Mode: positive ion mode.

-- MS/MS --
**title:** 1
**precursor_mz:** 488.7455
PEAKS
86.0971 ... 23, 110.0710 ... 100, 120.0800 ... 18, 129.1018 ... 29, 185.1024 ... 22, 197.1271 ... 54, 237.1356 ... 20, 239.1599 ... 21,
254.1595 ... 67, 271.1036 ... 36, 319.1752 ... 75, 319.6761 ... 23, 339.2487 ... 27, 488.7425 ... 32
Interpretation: Low-mass fragments fit 86.0971 C5H12N+. Observed at 210 s.

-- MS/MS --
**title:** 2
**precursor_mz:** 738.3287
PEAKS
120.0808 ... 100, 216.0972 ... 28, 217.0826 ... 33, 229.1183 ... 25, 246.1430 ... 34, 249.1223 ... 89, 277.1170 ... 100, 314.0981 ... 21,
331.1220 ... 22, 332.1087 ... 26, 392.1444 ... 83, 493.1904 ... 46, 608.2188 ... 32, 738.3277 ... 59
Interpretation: Candidate ion formulas, none certain: C31H52N3O17+ (score 0.46, explains 100%). Observed at 212 s.

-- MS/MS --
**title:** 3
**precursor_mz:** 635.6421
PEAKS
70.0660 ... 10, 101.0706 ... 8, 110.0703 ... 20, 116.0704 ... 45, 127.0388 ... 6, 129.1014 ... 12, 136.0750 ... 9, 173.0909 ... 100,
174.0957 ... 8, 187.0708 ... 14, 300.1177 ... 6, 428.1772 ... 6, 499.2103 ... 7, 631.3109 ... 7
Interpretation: Low-mass fragments fit 173.0909 C7H13N2O3+, 127.0388 C6H7O3+, 116.0704 C5H10NO2+, 110.0703 C5H8N3+, 101.0706 C4H9N2O+. Observed at 207 s.

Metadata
Source given for the study: food metagenome
Acquired on: maXis
Material: food
Method: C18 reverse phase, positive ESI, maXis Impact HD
Extract: ethanol-water
Project: GFOP - Food - Plate1-26;28
Tags: Food, Global FoodOmics, GFOP, Beverage
